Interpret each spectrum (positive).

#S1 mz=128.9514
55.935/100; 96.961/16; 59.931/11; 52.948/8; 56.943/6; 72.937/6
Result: Likely inorganic or metal-containing ion.

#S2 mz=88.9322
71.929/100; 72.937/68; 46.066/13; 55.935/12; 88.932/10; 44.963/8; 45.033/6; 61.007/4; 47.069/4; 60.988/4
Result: Likely inorganic or metal-containing ion.

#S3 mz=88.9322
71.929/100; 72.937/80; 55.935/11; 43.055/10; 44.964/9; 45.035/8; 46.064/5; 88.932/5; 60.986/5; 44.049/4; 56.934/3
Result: Likely inorganic or metal-containing ion.

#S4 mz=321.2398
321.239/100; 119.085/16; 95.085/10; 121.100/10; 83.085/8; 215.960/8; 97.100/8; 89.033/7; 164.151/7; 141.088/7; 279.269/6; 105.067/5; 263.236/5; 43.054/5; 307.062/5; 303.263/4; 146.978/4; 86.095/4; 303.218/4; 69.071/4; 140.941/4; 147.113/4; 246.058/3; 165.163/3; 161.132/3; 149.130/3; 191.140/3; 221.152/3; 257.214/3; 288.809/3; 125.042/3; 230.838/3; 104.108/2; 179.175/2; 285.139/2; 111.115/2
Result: Fragments with one fitting formula: 165.163 C12H21+, 161.132 C12H17+, 119.085 C9H11+, 95.085 C7H11+, 83.085 C6H11+, 43.054 C3H7+. Formula: undetermined. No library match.

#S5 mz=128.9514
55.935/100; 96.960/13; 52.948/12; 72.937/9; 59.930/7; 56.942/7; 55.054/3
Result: Likely inorganic or metal-containing ion.

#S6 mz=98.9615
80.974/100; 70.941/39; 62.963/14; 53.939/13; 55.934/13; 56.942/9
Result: Likely inorganic or metal-containing ion.

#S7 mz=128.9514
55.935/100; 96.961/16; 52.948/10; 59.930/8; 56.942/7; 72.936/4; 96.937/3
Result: Likely inorganic or metal-containing ion.

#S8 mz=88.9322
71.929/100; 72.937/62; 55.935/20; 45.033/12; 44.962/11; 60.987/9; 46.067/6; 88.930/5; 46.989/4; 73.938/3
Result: Likely inorganic or metal-containing ion.

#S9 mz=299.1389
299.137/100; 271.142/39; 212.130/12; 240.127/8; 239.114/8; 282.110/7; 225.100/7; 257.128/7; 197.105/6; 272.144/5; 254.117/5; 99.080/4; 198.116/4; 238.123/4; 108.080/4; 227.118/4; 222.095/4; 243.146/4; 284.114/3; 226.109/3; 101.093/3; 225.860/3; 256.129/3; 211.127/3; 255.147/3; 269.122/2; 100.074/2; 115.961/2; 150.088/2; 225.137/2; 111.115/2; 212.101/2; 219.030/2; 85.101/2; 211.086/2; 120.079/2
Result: Best ion formula, uncertain: C17H19N2O3+.

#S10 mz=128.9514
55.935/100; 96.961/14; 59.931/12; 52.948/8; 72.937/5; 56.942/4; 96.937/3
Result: Likely inorganic or metal-containing ion.

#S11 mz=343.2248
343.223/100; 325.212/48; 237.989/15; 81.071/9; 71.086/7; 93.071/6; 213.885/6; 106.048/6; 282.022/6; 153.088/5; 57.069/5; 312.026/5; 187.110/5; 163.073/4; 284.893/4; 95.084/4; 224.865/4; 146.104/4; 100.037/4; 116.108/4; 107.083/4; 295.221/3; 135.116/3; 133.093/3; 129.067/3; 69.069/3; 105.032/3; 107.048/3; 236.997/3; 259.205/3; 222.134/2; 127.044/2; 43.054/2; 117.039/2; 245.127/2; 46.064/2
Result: Best ion formula, uncertain: C20H32NaO3+.

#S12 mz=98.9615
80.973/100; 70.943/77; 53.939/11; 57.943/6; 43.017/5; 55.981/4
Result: Likely inorganic or metal-containing ion.

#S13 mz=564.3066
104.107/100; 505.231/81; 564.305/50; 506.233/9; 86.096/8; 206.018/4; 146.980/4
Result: A weak lead: LPC 20:5, C28H48NO7P, [M+Na]+.
Assigned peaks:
m/z 564.305 C28H48NNaO7P+ (precursor)
m/z 505.231 C25H39NaO7P+
m/z 206.018 C4H10NNaO5P+
m/z 104.107 C5H14NO+
m/z 86.096 C5H12N+

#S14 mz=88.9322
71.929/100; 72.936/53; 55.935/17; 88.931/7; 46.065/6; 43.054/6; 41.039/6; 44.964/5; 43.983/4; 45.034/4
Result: Likely inorganic or metal-containing ion.

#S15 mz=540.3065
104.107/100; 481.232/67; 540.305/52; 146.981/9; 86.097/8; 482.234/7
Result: C26H48NNaO7P+; most likely C26H48NO7P as [M+Na]+. No structure assigned. Class: Glycerophospholipids.
Assigned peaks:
m/z 540.305 C26H48NNaO7P+ (precursor)
m/z 481.232 C23H39NaO7P+
m/z 146.981 C2H5NaO4P+
m/z 104.107 C5H14NO+
m/z 86.097 C5H12N+

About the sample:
Sample origin: Homo sapiens
Mass spectrometer: 6545 Q-TOF LC/MS
Data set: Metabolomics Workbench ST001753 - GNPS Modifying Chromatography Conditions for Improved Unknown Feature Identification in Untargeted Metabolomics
